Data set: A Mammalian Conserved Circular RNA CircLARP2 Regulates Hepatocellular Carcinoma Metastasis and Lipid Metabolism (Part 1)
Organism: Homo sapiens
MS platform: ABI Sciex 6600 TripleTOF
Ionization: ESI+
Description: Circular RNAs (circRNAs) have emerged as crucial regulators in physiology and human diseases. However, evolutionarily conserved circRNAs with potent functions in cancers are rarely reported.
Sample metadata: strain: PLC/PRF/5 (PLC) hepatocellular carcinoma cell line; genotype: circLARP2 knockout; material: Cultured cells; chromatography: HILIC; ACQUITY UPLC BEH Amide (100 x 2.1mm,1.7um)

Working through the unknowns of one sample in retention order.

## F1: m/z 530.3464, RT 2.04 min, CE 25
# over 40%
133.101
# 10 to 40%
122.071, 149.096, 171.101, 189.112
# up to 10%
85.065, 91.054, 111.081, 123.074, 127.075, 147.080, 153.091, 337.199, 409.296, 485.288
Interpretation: Ion C31H48NO6+, likely [M+NH4]+ of C31H44O6; structure open.
Assigned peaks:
- m/z 189.112 C9H17O4+
- m/z 171.101 C9H15O3+
- m/z 153.091 C9H13O2+
- m/z 149.096 C10H13O+
- m/z 133.101 C10H13+
- m/z 111.081 C7H11O+
- m/z 85.065 C5H9O+

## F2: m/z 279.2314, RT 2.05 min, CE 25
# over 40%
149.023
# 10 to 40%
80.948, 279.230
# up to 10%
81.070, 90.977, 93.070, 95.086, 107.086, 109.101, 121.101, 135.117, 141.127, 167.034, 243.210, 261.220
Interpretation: The ion is C18H31O2+. Much of the strong signal is not assigned to this ion. The spectrum may be mixed.

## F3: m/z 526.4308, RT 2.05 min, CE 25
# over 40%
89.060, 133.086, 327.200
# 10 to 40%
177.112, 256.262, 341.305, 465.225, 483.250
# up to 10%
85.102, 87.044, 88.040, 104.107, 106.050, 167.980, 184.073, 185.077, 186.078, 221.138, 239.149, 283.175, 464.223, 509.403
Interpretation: Ion C27H60NO8+, likely [M+NH4]+ of C27H56O8; structure open. Class: Organooxygen compounds.
Structure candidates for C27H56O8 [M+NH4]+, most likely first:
- CCCCCCCCCCCCCOCCOCCOCCOCCOCCOCCOCCO 13%
- CCCCCCCCCCCC(C)OCCOCCOCCOCCOCCOCCOCCO (in silico) 4%
- not listed 83%
Assigned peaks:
- m/z 327.200 C14H31O8+
- m/z 283.175 C12H27O7+
- m/z 239.149 C10H23O6+
- m/z 85.102 C6H13+

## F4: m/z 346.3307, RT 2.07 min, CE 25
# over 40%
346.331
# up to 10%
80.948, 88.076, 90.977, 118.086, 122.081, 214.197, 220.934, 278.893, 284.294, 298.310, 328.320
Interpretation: Ion C20H44NO3+, likely [M+H]+ of C20H43NO3; structure open.
Structure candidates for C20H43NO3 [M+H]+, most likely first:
- N,N-bis(2-hydroxyethyl)hexadecan-1-amine oxide, CCCCCCCCCCCCCCCC[N+]([O-])(CCO)CCO 46%
- not listed 54%
Assigned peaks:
- m/z 346.331 precursor
- m/z 328.320 C20H42NO2+ (H2O lost)
- m/z 298.310 C19H40NO+ (CH4O2 lost)
- m/z 284.294 C18H38NO+ (C2H6O2 lost)
- m/z 122.081 C4H12NO3+
- m/z 118.086 C5H12NO2+
- m/z 88.076 C4H10NO+

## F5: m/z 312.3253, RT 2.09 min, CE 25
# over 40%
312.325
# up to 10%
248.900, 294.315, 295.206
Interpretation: Tentative composition C20H42NO+. This scan alone may not settle the call.

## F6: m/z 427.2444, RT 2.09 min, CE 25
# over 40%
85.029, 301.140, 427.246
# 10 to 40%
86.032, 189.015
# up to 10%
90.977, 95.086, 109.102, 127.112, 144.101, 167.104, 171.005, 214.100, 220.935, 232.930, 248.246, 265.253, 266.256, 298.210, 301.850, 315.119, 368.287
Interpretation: Ion C24H36NaO5+, likely [M+Na]+ of C24H36O5; structure open. The spectrum may be mixed.
Structure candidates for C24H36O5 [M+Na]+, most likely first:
- 2-O-octanoyl 1-O-octyl benzene-1,2-dicarboxylate, CCCCCCCCOC(=O)c1ccccc1C(=O)OC(=O)CCCCCCC 18%
- not listed 82%
Assigned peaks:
- m/z 427.246 precursor
- m/z 301.140 C16H22NaO4+
- m/z 189.015 C8H6NaO4+
- m/z 127.112 C8H15O+
- m/z 85.029 C4H5O2+

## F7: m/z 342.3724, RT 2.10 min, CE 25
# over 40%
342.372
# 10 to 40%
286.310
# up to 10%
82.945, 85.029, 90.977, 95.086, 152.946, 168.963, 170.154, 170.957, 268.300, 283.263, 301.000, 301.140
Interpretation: Tentative composition C22H48NO+.
Assigned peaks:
- m/z 342.372 precursor
- m/z 286.310 C18H40NO+ (C4H8 lost)
- m/z 268.300 C18H38N+ (C4H10O lost)
- m/z 95.086 C7H11+

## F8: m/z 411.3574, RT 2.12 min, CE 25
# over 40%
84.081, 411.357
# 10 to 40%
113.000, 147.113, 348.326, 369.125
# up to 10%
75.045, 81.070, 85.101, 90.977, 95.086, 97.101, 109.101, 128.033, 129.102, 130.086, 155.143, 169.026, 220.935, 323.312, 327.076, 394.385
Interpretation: Ion C24H47N2O3+, likely [M+H]+ of C24H46N2O3; structure open. Class: Carboxylic acids and derivatives.
Assigned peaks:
- m/z 411.357 precursor
- m/z 348.326 C23H42NO+ (CH5NO2 lost)
- m/z 147.113 C6H15N2O2+
- m/z 130.086 C6H12NO2+
- m/z 129.102 C6H13N2O+
- m/z 95.086 C7H11+
- m/z 85.101 C6H13+
- m/z 84.081 C5H10N+
- m/z 75.045 C3H7O2+
